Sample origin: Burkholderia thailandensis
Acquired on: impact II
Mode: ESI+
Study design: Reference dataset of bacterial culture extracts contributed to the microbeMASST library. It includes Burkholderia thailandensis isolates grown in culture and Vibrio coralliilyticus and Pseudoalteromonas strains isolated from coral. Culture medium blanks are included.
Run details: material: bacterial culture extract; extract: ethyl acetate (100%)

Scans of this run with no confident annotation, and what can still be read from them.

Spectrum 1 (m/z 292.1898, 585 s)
103.0539: 5 "C8H7+"
120.0804: 100 "C8H10N+"
121.0833: 10
127.1109: 5 "C8H15O+"
131.0491: 2
149.0593: 1
166.0858: 69 "C9H12NO2+"
167.0889: 9
215.0844: 7
231.0811: 2
243.0806: 4
246.1856: 2
247.0748: 3
259.0754: 3
261.0904: 11
275.0698: 4
278.0932: 11
279.0991: 2
292.1912: 5 "C17H26NO3+ precursor"
Best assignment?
Tentatively Phe-C8:0, CCCCCCCC(=O)NC(Cc1ccccc1)C(=O)O (C17H25NO3, [M+H]+). Likely class: Carboxylic acids and derivatives. Estimated probability 0.68.
Ranked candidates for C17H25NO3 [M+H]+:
  Phe-C8:0, CCCCCCCC(=O)NC(Cc1ccccc1)C(=O)O 0.68
  something else 0.32

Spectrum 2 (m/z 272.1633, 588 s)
118.0641: 5 "C8H8N+"
120.0807: 4 "C8H10N+"
130.0652: 9 "C9H8N+"
144.0807: 16 "C10H10N+"
158.0599: 6 "C10H8NO+"
160.0757: 3 "C10H10NO+"
172.0752: 24 "C11H10NO+"
173.0824: 54 "C11H11NO+•"
174.0885: 7
176.0701: 9 "C10H10NO2+ loss of C7H12"
184.0761: 14 "C12H10NO+ loss of C5H12O"
186.0912: 13 "C12H12NO+ loss of C5H10O"
197.0821: 4
198.0912: 17 "C13H12NO+ loss of C4H10O"
199.0948: 5
200.1061: 11 "C13H14NO+ loss of C4H8O"
212.1069: 10 "C14H14NO+ loss of C3H8O"
224.2371: 5
270.2424: 3
272.1644: 100 "C17H22NO2+ precursor"
What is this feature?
C17H22NO2+; most likely C17H21NO2 as [M+H]+. No structure assigned. Likely class: Quinolines and derivatives. Estimated probability 0.97.
Ranked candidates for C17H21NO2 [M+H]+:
  2-[(E)-hept-2-enyl]-1-hydroxy-3-methylquinolin-4-one, CCCCC=CCc1c(C)c(=O)c2ccccc2n1O 0.30
  2-heptyl-4-oxo-1H-quinoline-3-carbaldehyde, CCCCCCCc1[nH]c2ccccc2c(=O)c1C=O 0.03
  Cc1c(CC=CCCCCO)[nH]c2ccccc2c1=O (in silico) 0.03
  something else 0.64

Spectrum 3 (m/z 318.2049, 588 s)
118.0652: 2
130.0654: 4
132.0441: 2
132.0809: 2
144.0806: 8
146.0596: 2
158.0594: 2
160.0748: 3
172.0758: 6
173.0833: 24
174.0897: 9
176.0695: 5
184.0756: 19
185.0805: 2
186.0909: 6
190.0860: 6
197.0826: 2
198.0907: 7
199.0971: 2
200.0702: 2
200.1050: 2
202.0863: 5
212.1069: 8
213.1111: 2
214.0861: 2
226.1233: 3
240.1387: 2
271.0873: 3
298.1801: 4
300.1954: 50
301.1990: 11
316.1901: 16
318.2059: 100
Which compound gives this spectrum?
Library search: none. Ranked ion formulas (unconfirmed): C19H28NO3+ (60% of fragment height). Top candidate: [M+H]+ of C19H27NO3. Assuming C19H28NO3+: fragment formulas: 300.1954 C19H26NO2+, 202.0863 C12H12NO2+, 190.0860 C11H12NO2+, 186.0909 C12H12NO+, 176.0695 C10H10NO2+, 172.0758 C11H10NO+, 160.0748 C10H10NO+, 158.0594 C10H8NO+, 144.0806 C10H10N+, 130.0654 C9H8N+. Neutral losses: H2O to 300.1954.

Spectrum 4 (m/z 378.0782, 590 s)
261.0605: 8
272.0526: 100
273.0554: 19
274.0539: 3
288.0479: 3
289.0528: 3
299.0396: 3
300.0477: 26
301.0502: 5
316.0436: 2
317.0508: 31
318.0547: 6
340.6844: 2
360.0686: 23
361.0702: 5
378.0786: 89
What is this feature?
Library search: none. Ranked ion formulas (unconfirmed): C18H17FNO5S+ (93% of fragment height). Neutral losses: H2O to 360.0686.

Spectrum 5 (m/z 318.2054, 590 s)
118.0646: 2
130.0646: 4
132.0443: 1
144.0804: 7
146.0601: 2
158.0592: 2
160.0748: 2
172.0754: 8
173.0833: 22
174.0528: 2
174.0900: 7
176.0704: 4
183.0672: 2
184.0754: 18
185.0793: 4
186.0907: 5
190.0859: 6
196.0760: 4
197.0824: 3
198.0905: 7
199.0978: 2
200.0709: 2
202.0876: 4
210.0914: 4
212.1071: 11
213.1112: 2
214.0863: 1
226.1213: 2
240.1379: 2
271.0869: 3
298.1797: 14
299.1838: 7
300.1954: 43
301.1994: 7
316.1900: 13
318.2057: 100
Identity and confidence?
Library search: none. Ranked ion formulas (unconfirmed): C19H28NO3+ (56% of fragment height). Top candidate: [M+H]+ of C19H27NO3. Assuming C19H28NO3+: main product ions: 300.1954 C19H26NO2+, 190.0859 C11H12NO2+, 186.0907 C12H12NO+, 176.0704 C10H10NO2+, 174.0900 C11H12NO+, 172.0754 C11H10NO+, 160.0748 C10H10NO+, 146.0601 C9H8NO+, 144.0804 C10H10N+, 130.0646 C9H8N+. Neutral losses: H2O to 300.1954.

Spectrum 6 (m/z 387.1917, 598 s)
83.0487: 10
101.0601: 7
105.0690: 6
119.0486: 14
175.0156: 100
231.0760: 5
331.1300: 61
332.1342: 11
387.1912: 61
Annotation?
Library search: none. Ranked ion formulas (unconfirmed): C19H32O6P+ (70% of fragment height). Neutral losses: C4H8 to 331.1300. Small ions: 83.0487 C5H7O+.

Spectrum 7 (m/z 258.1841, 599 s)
130.0650: 3 "C9H8N+"
144.0800: 7 "C10H10N+"
145.0844: 3
160.0748: 1
167.1432: 2 "C11H19O+ loss of C6H5N"
172.0754: 1
173.0831: 52 "C11H11NO+•"
174.0877: 9
184.0751: 6
185.0779: 1
186.0912: 9 "C12H12NO+ (piece *CCc1[nH]c2ccccc2c(=O)c1C)"
187.0990: 2
198.0911: 4
199.0972: 2
200.1059: 2
256.1694: 18
258.1847: 100 "C17H24NO+ precursor"
What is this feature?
Likely HMHQ, CCCCCCCc1[nH]c2ccccc2c(=O)c1C (C17H23NO, [M+H]+). Likely class: Quinolines and derivatives. Estimated probability 0.82.
Ranked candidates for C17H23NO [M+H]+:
  HMHQ, CCCCCCCc1[nH]c2ccccc2c(=O)c1C 0.82
  something else 0.18

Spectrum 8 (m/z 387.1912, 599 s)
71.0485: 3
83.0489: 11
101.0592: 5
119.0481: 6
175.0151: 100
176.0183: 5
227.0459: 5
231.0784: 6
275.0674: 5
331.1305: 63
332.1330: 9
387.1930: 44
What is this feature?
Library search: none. Ranked ion formulas (unconfirmed): C19H32O6P+ (74% of fragment height); C24H28NaO3+ (74% of fragment height). Top candidate: [M+H]+ of C19H31O6P. Assuming C19H32O6P+: main product ions: 331.1305 C15H24O6P+, 275.0674 C11H16O6P+, 231.0784 C10H16O4P+, 227.0459 C10H12O4P+, 175.0151 C6H8O4P+, 119.0481 C8H7O+, 101.0592 C5H9O2+, 83.0489 C5H7O+. Neutral losses: C4H8 to 331.1305.

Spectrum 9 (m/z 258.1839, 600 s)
130.0649: 2
144.0804: 9 "C10H10N+"
145.0870: 3
167.1423: 2 "C11H19O+ loss of C6H5N"
172.0750: 2 "C11H10NO+ (piece *Cc1[nH]c2ccccc2c(=O)c1C)"
173.0832: 55 "C11H11NO+•"
174.0879: 9
184.0758: 7
185.0784: 2
186.0909: 9 "C12H12NO+ (piece *CCc1[nH]c2ccccc2c(=O)c1C)"
187.0977: 3
198.0916: 3
200.1069: 2
256.1696: 19
258.1850: 100 "C17H24NO+ precursor"
What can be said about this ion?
Likely HMHQ, CCCCCCCc1[nH]c2ccccc2c(=O)c1C (C17H23NO, [M+H]+). Estimated probability 0.82.
Ranked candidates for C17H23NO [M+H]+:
  HMHQ, CCCCCCCc1[nH]c2ccccc2c(=O)c1C 0.82
  something else 0.18

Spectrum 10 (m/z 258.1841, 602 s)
120.0439: 1
130.0653: 3 "C9H8N+"
144.0808: 7 "C10H10N+"
145.0860: 2
173.0834: 49 "C11H11NO+•"
174.0881: 8
184.0754: 3
186.0912: 9 "C12H12NO+ (piece *CCc1[nH]c2ccccc2c(=O)c1C)"
187.0973: 3
198.0902: 3
200.1066: 2 "C13H14NO+ (piece *CCCc1[nH]c2ccccc2c(=O)c1C)"
256.1699: 16
258.1850: 100 "C17H24NO+ precursor"
What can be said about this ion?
Likely HMHQ, CCCCCCCc1[nH]c2ccccc2c(=O)c1C (C17H23NO, [M+H]+). Likely class: Quinolines and derivatives. Estimated probability 0.82.
Ranked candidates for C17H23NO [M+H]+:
  HMHQ, CCCCCCCc1[nH]c2ccccc2c(=O)c1C 0.82
  something else 0.18

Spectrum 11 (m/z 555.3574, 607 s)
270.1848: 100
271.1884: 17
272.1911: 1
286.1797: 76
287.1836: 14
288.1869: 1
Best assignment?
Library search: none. Ranked ion formulas (unconfirmed): C24H51N4O10+ (96% of fragment height).

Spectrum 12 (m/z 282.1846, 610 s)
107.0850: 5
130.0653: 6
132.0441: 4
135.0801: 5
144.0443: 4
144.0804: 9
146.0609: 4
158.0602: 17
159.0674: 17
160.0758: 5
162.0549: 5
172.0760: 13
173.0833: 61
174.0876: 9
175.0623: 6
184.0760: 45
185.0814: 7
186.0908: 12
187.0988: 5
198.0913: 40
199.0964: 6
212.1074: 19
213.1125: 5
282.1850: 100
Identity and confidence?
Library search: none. No confident formula. Small ions: 144.0804 C10H10N+, 135.0801 C9H11O+, 130.0653 C9H8N+, 107.0850 C8H11+.

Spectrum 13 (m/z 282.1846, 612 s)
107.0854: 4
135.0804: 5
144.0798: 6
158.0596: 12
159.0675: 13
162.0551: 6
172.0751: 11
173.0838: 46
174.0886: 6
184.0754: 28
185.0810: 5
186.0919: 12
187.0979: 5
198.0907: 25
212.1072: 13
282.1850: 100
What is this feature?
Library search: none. No confident formula. Small ions: 135.0804 C9H11O+, 107.0854 C8H11+.

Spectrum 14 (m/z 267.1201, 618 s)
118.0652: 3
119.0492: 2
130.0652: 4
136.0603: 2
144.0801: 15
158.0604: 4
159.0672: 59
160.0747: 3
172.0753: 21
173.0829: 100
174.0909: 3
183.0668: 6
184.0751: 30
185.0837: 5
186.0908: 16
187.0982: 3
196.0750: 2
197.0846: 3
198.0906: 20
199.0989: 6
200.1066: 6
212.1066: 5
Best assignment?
Likely calcium adduct ion: CaC8H23N2O5+. Estimated probability 0.66.

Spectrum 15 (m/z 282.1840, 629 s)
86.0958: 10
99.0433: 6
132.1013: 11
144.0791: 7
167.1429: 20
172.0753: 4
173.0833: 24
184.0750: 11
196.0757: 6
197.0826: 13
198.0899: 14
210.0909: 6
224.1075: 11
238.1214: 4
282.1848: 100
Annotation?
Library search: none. No confident formula. Small ions: 167.1429 C11H19O+, 132.1013 C6H14NO2+, 86.0958 C5H12N+.

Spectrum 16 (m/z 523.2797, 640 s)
120.0439: 100 "C7H6NO+"
121.0470: 8
125.0959: 27 "C8H13O+"
126.1010: 2
262.1436: 36 "C15H20NO3+"
263.1480: 4
Annotation?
Ion formula probably C30H39N2O6+. Estimated probability 0.80.
